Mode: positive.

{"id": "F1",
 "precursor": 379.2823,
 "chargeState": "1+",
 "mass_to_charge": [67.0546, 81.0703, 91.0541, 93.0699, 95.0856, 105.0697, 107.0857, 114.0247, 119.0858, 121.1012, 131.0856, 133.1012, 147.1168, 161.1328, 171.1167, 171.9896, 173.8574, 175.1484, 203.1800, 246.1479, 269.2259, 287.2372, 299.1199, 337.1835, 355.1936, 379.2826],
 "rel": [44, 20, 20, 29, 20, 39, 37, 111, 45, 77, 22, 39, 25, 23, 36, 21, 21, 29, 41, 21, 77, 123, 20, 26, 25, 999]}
Ion C23H39O4+, likely [M+H]+ of C23H38O4; structure open. A better scan would help confirm this. tR 460 s.
Peak assignments: 379.2826 C23H39O4+ (precursor); 287.2372 C20H31O+ loss of C3H8O3; 269.2259 C20H29+; 203.1800 C15H23+; 175.1484 C13H19+; 171.1167 C13H15+; 161.1328 C12H17+; 147.1168 C11H15+; 133.1012 C10H13+; 131.0856 C10H11+; 121.1012 C9H13+; 119.0858 C9H11+; 107.0857 C8H11+; 105.0697 C8H9+; 95.0856 C7H11+; 93.0699 C7H9+; 91.0541 C7H7+; 81.0703 C6H9+; 67.0546 C5H7+

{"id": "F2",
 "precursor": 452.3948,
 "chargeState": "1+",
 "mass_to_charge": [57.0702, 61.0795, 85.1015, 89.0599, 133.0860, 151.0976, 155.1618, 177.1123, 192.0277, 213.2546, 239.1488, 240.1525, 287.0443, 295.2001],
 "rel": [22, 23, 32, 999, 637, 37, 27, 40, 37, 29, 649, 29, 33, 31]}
[M+NH4]+ of C24H50O6; probably CCCCCCCCCCCCCCOCCOCCOCCOCCOCCO or a near isomer. Likely class: Organooxygen compounds. tR 461 s.
Candidates for C24H50O6 [M+NH4]+, with the chance of each: CCCCCCCCCCCCCCOCCOCCOCCOCCOCCO, p=74%; none of these, p=26%
Peak assignments: 239.1488 C10H23O6+

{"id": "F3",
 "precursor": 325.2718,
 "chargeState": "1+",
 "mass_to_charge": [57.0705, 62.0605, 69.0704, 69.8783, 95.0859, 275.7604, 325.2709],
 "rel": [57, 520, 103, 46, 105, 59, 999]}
By mass alone: 95.0859 C7H11+, 69.0704 C5H9+, 62.0605 C2H8NO+, 57.0705 C4H9+. tR 463 s.

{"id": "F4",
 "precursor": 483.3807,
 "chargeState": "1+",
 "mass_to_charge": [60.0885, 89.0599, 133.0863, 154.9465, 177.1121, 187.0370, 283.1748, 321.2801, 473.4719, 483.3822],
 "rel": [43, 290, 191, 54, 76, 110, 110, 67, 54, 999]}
Best ion formula, uncertain: C30H52NaO3+. A better scan would help confirm this. tR 467 s.
Candidates for C30H52O3 [M+Na]+, with the chance of each: Protopanaxadiol, CC(C)=CCCC(C)(O)C1CCC2(C)C1C(O)CC1C3(C)CCC(O)C(C)(C)C3CCC12C, p=11%; none of these, p=89%
Peak assignments: 483.3822 C30H52NaO3+ (precursor); 321.2801 C21H37O2+; 187.0370 C9H8NaO3+

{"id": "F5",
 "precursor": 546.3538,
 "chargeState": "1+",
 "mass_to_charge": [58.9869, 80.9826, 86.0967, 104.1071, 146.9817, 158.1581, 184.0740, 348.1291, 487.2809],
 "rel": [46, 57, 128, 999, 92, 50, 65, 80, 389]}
Tentatively the lipid LPC 18:0 (C26H54NO7P, [M+Na]+). tR 468 s.
Peak assignments: 487.2809 C23H45NaO7P+ loss of C3H9N; 146.9817 C2H5NaO4P+; 104.1071 C5H14NO+; 86.0967 C5H12N+

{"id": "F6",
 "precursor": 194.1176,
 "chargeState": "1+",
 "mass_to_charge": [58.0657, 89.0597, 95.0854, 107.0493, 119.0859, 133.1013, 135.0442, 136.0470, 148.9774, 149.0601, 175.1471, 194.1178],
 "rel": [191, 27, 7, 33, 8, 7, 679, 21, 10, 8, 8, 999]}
Tentatively (4-carboxyphenyl)methyl-trimethylazanium, C[N+](C)(C)Cc1ccc(C(=O)O)cc1 (C11H16NO2, [M]+). tR 469 s.
Candidates for C11H16NO2 [M]+, with the chance of each: (4-carboxyphenyl)methyl-trimethylazanium, C[N+](C)(C)Cc1ccc(C(=O)O)cc1, p=58%; (3-carboxyphenyl)methyl-trimethylazanium, C[N+](C)(C)Cc1cccc(C(=O)O)c1, p=6%; none of these, p=36%
Peak assignments: 194.1178 C11H16NO2+ (precursor); 135.0442 C8H7O2+ loss of C3H9N; 107.0493 C7H7O+ loss of C4H9NO; 58.0657 C3H8N+

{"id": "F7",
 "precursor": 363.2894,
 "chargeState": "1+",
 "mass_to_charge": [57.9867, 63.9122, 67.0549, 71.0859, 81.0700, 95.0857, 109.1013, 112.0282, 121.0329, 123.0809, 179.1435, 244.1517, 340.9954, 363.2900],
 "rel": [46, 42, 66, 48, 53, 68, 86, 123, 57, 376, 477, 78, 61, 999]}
Best ion formula, uncertain: C23H39O3+. A better scan would help confirm this. tR 472 s.
Peak assignments: 363.2900 C23H39O3+ (precursor); 179.1435 C12H19O+; 123.0809 C8H11O+; 109.1013 C8H13+; 95.0857 C7H11+; 81.0700 C6H9+; 71.0859 C5H11+; 67.0549 C5H7+

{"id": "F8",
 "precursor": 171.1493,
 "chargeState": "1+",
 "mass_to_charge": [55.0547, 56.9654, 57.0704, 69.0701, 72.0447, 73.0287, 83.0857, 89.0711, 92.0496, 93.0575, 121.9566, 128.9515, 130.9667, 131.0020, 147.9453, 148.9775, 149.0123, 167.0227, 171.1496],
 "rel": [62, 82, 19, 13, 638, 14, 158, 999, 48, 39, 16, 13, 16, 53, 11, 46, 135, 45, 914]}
Ion C9H19N2O+, likely [M+H]+ of C9H18N2O; structure open. tR 472 s.
Candidates for C9H18N2O [M+H]+, with the chance of each: 3-Cyclohexyl-1,1-dimethylurea, CN(C)C(=O)NC1CCCCC1, p=27%; none of these, p=73%
Peak assignments: 171.1496 C9H19N2O+ (precursor); 92.0496 C6H6N+ loss of C3H13NO; 89.0711 C3H9N2O+ loss of C6H10; 83.0857 C6H11+ loss of C3H8N2O; 72.0447 C3H6NO+ loss of C6H13N; 55.0547 C4H7+

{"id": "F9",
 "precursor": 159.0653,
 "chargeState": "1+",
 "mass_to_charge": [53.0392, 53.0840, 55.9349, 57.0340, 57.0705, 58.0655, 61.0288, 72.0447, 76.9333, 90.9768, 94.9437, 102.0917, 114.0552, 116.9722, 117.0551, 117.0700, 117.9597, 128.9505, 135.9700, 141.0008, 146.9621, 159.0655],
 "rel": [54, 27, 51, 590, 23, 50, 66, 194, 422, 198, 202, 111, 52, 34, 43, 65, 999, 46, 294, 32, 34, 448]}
Best ion formula, uncertain: C7H11O4+. tR 472 s.

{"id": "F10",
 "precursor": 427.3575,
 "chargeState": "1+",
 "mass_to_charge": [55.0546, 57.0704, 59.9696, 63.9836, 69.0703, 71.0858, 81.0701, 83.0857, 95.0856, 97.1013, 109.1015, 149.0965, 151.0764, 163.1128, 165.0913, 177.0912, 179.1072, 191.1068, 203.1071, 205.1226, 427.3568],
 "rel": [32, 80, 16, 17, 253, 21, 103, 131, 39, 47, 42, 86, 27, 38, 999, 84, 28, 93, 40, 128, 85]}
Ion C29H47O2+, likely [M+H]+ of C29H46O2; structure open. Likely class: Prenol lipids. tR 474 s.
Candidates for C29H46O2 [M+H]+, with the chance of each: CC(C)=CCCC(C)=CCCC(C)CCCC1(C)CCc2c(C)c(O)c(C)c(C)c2O1, p=49%; none of these, p=51%
Peak assignments: 427.3568 C29H47O2+ (precursor); 205.1226 C13H17O2+; 203.1071 C13H15O2+; 191.1068 C12H15O2+; 177.0912 C11H13O2+; 165.0913 C10H13O2+; 149.0965 C10H13O+; 109.1015 C8H13+; 97.1013 C7H13+; 83.0857 C6H11+; 81.0701 C6H9+; 69.0703 C5H9+; 57.0704 C4H9+

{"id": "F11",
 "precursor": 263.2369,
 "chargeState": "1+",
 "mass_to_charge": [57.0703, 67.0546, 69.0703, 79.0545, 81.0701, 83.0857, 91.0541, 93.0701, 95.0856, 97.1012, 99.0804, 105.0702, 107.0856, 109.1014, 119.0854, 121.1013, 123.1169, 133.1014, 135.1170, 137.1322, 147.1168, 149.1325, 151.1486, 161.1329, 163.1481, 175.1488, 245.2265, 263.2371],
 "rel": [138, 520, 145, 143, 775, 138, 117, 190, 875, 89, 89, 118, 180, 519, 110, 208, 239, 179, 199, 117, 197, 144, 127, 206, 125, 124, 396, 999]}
Composition C18H31O+; not identified further. Likely class: Fatty Acyls. tR 476 s.
Peak assignments: 263.2371 C18H31O+ (precursor); 245.2265 C18H29+ loss of H2O; 175.1488 C13H19+ loss of C5H12O; 163.1481 C12H19+; 161.1329 C12H17+; 151.1486 C11H19+; 149.1325 C11H17+; 147.1168 C11H15+; 137.1322 C10H17+; 135.1170 C10H15+; 133.1014 C10H13+; 123.1169 C9H15+; 121.1013 C9H13+; 119.0854 C9H11+; 109.1014 C8H13+; 107.0856 C8H11+; 105.0702 C8H9+; 99.0804 C6H11O+; 97.1012 C7H13+; 95.0856 C7H11+; 93.0701 C7H9+; 91.0541 C7H7+; 83.0857 C6H11+; 81.0701 C6H9+; 79.0545 C6H7+; 69.0703 C5H9+; 67.0546 C5H7+; 57.0703 C4H9+

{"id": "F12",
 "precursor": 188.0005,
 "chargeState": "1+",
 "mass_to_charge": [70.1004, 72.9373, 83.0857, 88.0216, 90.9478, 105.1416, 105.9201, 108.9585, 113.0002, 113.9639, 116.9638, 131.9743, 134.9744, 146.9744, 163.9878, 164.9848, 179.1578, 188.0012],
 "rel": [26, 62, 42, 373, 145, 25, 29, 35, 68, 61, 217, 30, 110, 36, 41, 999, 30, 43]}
Likely inorganic or metal-containing ion. tR 477 s.

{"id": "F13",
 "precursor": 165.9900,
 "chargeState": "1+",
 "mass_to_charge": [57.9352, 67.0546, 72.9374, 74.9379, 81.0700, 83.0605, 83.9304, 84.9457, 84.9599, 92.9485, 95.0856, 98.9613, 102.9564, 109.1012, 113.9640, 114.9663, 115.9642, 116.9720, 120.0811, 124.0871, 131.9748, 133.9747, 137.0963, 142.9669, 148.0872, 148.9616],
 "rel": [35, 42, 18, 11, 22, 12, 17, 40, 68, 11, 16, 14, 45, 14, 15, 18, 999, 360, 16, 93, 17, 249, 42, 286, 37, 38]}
Likely inorganic or metal-containing ion. tR 479 s.

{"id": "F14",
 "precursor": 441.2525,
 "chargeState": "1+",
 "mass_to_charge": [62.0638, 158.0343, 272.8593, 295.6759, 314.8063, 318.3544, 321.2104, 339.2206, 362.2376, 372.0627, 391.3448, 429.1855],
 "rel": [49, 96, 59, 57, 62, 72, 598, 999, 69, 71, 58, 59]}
Tentative formulas, best first: C20H43O6P2+ 0.25. tR 490 s.

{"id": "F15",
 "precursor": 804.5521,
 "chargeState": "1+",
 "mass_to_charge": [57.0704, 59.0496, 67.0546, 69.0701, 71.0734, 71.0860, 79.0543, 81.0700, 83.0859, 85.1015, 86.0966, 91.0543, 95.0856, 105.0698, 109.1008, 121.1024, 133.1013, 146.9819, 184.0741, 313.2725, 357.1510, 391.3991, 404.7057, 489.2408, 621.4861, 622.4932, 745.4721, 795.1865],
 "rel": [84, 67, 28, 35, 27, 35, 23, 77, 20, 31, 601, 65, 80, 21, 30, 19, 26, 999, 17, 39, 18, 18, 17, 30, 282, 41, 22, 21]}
Tentatively the lipid PC 36:4 (C44H80NO8P, [M+Na]+). tR 491 s.
Peak assignments: 622.4932 C35H70NNaO4P+; 146.9819 C2H5NaO4P+; 95.0856 C7H11+; 91.0543 C7H7+; 86.0966 C5H12N+; 81.0700 C6H9+; 59.0496 C3H7O+; 57.0704 C4H9+

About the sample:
Source: Mus musculus
MS platform: Q Exactive
Method: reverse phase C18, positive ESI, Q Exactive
Extract: methanol-water (1:1)
Dataset: ABX 3D Mouse Plates 1-16
Accession: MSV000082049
